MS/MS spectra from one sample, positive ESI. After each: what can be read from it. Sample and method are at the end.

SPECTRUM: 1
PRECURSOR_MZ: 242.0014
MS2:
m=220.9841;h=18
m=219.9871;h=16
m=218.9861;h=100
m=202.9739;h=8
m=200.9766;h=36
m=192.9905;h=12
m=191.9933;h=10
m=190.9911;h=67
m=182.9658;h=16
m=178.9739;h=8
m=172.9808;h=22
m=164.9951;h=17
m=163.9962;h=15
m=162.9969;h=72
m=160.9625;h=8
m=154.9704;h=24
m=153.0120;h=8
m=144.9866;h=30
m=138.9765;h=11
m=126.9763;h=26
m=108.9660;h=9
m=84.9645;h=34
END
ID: Reads as inorganic or metal-containing ion. It comes off at 0.3 min.

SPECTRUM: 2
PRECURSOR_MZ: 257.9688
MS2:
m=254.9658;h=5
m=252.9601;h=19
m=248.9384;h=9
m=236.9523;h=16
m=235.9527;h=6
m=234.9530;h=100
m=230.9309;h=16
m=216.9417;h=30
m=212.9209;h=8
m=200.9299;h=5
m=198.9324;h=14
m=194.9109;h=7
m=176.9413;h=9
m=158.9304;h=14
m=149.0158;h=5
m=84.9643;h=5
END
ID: Reads as inorganic or metal-containing ion. It comes off at 0.1 min.

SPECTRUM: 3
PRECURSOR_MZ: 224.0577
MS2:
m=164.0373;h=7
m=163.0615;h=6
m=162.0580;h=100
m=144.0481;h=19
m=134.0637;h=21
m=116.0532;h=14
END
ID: Ion C10H10NO5+, likely [M+H]+ of C10H9NO5; structure open. A better scan would help confirm this. It comes off at 0.7 min.
Fragment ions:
  162.0580: C9H8NO2+ loss of CH2O3
  164.0373: C8H6NO3+ loss of C2H4O2
Structure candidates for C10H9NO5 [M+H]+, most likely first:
  2,3-dihydro-3,5-dihydroxy-2-oxo-3-indoleacetic acid, O=C(O)CC1(O)C(=O)Nc2ccc(O)cc21 (0.37)
  something else (0.63)

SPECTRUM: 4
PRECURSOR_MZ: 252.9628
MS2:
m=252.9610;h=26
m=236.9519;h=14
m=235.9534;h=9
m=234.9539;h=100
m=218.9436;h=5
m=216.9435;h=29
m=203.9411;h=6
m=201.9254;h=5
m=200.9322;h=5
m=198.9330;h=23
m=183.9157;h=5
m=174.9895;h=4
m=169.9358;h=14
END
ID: Reads as inorganic or metal-containing ion. It comes off at 0.0 min.

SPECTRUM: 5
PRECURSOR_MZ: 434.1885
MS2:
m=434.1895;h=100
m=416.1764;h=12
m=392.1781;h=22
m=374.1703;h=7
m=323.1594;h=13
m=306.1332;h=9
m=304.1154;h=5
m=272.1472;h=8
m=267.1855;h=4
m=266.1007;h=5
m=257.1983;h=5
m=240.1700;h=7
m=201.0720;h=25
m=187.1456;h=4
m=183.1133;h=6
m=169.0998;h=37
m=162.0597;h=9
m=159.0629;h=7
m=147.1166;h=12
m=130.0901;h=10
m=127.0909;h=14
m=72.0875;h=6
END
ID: Ion C17H32N5O4S2+, likely [M+H]+ of C17H31N5O4S2; structure open. A better scan would help confirm this. It comes off at 0.6 min.
Fragment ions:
  162.0597: C6H12NO2S+
  169.0998: C8H13N2O2+
  187.1456: C9H19N2O2+
  240.1700: C7H22N5O4+ loss of C10H10S2
  306.1332: C12H24N3O2S2+ loss of C5H8N2O2
  374.1703: C15H28N5O2S2+ loss of C2H4O2
  434.1895: C17H32N5O4S2+ (precursor)

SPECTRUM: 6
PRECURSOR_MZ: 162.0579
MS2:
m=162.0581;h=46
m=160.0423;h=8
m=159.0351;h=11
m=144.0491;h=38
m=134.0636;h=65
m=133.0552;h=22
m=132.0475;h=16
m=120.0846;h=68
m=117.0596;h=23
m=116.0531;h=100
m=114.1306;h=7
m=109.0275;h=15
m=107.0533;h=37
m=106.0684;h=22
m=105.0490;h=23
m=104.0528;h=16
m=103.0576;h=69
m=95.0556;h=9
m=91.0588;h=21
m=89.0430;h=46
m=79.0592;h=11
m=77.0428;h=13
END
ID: Best ion formula, uncertain: C6H12NO2S+. A better scan would help confirm this. It comes off at 0.7 min.
Fragment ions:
  77.0428: C3H9S+ loss of C3H3NO2
  89.0430: C4H9S+ loss of C2H3NO2
  91.0588: C4H11S+ loss of C2HNO2
  103.0576: C5H11S+ loss of CHNO2
  104.0528: C4H10NS+ loss of C2H2O2
  106.0684: C4H12NS+ loss of C2O2
  107.0533: C4H11OS+ loss of C2HNO
  116.0531: C5H10NS+ loss of CH2O2
  134.0636: C5H12NOS+ loss of CO
  144.0491: C6H10NOS+ loss of H2O
  162.0581: C6H12NO2S+ (precursor)

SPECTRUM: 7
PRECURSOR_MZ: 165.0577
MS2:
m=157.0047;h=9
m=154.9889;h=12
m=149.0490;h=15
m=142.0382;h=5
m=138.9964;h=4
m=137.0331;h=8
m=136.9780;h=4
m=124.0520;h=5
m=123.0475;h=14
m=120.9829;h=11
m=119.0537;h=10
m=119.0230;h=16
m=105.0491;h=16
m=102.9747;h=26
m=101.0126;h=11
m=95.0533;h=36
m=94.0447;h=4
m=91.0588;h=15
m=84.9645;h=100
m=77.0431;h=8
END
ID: Neutral losses: C2H2O to 123.0475, CH2O2 to 119.0537, C2H2O3 to 91.0588. It comes off at 0.4 min.

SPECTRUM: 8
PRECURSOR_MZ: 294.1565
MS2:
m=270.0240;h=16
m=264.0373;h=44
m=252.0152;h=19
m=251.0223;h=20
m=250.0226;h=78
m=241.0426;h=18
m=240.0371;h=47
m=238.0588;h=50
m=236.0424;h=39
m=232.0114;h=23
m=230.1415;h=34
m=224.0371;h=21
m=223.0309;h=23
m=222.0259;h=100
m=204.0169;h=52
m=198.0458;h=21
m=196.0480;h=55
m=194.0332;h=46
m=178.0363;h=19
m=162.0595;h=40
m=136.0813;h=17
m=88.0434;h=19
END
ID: Likely calcium adduct ion: CaC9H26N4O4+. It comes off at 0.6 min.

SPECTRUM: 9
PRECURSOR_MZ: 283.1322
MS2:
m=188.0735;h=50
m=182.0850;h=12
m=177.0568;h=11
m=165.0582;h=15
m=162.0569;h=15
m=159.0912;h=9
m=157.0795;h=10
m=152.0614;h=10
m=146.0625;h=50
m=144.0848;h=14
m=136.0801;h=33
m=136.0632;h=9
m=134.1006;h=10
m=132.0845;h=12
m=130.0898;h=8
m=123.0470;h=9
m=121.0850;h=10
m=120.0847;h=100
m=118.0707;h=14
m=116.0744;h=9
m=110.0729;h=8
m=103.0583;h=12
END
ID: Best ion formula, uncertain: C13H19N2O5+. A better scan would help confirm this. Much of the strong signal is not assigned to this ion. It comes off at 0.8 min.

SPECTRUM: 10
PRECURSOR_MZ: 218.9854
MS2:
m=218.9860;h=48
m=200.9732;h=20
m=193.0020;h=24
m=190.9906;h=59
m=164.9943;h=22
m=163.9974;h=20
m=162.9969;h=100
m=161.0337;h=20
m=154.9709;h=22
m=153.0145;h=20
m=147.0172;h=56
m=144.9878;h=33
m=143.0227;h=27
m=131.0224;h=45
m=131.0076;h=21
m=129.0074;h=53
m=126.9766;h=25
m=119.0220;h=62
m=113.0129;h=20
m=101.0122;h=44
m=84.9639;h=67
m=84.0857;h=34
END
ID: Best ion formula, uncertain: C7H4N2NaO3S+. The call may need more than this one scan. It comes off at 0.4 min.

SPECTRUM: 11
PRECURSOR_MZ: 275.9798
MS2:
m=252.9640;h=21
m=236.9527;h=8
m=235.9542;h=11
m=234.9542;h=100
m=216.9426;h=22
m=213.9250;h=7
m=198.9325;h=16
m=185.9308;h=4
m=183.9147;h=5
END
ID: Reads as inorganic or metal-containing ion. It comes off at 0.1 min.

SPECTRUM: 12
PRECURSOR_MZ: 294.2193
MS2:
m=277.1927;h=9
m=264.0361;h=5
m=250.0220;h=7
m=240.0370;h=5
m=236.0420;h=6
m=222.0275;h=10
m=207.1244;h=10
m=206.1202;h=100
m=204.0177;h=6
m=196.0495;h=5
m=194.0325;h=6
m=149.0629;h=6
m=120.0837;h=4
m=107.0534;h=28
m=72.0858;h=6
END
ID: Best ion formula, uncertain: C16H28N3O2+. It comes off at 0.7 min.
Fragment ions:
  206.1202: C12H16NO2+ loss of C4H12N2
  277.1927: C16H25N2O2+ loss of NH3
Structure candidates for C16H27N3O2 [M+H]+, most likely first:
  NCCCCNCCCNC(=O)CCc1ccc(O)cc1 (in silico) (0.15)
  something else (0.85)

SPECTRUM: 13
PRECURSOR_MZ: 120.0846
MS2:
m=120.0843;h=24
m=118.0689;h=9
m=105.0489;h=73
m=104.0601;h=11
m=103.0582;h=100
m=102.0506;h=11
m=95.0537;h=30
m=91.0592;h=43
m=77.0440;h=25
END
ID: Best ion formula, uncertain: C5H14NS+. The call may need more than this one scan. It comes off at 0.8 min.
Fragment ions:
  77.0440: C3H9S+ loss of C2H5N
  91.0592: C4H11S+ loss of CH3N
  103.0582: C5H11S+ loss of NH3
  120.0843: C5H14NS+ (precursor)

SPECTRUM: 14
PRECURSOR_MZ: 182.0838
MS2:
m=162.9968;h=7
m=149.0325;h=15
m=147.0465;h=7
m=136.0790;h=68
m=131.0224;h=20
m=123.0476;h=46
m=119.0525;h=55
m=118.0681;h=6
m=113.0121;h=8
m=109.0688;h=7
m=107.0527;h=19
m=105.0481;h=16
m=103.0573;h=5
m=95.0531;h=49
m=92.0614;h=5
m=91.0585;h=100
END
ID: Neutral losses: CH2O2 to 136.0790, C2H5NO2 to 107.0527. It comes off at 0.3 min.

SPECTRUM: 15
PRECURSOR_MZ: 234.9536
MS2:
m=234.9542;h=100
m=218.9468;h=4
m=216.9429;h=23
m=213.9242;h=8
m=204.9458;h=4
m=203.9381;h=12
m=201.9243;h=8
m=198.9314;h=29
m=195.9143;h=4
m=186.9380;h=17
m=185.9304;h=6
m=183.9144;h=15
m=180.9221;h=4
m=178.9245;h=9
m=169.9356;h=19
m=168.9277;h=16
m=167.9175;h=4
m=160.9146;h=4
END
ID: Reads as inorganic or metal-containing ion. It comes off at 0.0 min.

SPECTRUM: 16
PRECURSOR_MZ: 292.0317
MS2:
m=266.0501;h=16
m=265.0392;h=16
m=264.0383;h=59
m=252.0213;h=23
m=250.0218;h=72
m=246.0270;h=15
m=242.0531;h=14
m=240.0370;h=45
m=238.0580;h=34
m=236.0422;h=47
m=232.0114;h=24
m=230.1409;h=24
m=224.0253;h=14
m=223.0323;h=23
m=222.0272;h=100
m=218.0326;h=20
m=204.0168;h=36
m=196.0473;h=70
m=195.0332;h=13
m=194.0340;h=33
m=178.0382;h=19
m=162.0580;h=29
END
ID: Likely calcium adduct ion: CaC12H14NO3S+. It comes off at 0.5 min.

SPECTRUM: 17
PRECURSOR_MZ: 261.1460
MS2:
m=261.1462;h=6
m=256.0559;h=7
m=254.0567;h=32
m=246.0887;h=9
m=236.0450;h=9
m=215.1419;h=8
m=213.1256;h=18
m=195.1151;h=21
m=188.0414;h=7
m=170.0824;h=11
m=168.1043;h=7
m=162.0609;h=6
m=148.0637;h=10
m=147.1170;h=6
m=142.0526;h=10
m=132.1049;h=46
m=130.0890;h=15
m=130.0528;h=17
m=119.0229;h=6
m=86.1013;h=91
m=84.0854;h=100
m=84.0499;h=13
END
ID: Neutral losses: C3H9NO2 to 170.0824, C5H7NO3 to 132.1049. It comes off at 0.5 min.

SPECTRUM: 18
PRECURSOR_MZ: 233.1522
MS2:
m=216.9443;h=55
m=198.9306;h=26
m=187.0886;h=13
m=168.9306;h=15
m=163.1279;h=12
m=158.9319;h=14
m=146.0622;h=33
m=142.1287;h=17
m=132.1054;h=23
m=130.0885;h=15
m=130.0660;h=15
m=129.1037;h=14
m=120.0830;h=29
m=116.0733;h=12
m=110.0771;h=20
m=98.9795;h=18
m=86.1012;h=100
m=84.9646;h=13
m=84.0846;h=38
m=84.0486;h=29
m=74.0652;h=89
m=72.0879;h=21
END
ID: Composition C10H21N2O4+; not identified further. A better scan would help confirm this. Much of the strong signal is not assigned to this ion. It comes off at 1.0 min.

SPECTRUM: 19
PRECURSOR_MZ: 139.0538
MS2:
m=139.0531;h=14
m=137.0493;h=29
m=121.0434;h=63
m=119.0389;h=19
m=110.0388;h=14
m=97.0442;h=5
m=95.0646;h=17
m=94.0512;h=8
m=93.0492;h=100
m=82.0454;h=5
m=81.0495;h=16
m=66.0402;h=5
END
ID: Neutral losses: H2O to 121.0434, CO2 to 95.0646, CH2O2 to 93.0492. Candidate ion formulas, none certain: C3H11N2O2S+ (32% of fragment height). Top candidate: [M+H]+ of C3H10N2O2S. If C3H11N2O2S+: fragments: 121.0434 C3H9N2OS+, 93.0492 C2H9N2S+. It comes off at 0.4 min.

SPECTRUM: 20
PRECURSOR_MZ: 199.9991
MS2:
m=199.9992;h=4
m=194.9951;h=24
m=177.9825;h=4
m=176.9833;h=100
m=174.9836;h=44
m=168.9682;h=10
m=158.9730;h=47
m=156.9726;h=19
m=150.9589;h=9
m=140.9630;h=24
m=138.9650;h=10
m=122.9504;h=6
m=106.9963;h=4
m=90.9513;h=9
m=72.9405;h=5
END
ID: Reads as inorganic or metal-containing ion. It comes off at 0.1 min.

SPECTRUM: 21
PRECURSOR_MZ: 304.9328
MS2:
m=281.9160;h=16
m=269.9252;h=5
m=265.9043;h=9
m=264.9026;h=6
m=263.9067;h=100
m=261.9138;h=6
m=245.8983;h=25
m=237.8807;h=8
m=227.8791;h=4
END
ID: Reads as inorganic or metal-containing ion. It comes off at 0.1 min.

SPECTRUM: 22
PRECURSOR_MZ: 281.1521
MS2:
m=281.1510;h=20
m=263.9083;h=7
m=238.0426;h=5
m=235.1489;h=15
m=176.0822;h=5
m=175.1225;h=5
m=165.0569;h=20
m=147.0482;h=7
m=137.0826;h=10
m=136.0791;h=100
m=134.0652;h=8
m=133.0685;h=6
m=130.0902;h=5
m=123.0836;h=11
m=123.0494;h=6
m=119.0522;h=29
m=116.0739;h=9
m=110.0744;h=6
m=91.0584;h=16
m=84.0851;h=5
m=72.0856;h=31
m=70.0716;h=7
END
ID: Ion C14H21N2O4+, likely [M+H]+ of C14H20N2O4; structure open. Much of the strong signal is not assigned to this ion. It comes off at 1.4 min.

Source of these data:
Organism or sample type: Mus musculus
Instrument: impact
Sample metadata: treatment: Trypanosoma cruzi infection (CL+Luc); health: Chagas disease (infected); time: day 10 post-infection; material: feces; infection phase: post; latitude and longitude as deposited: 32.84 N, 117.26 W; method: LC-MS C18 positive ESI, maXis Impact; extract: 50% methanol
MassIVE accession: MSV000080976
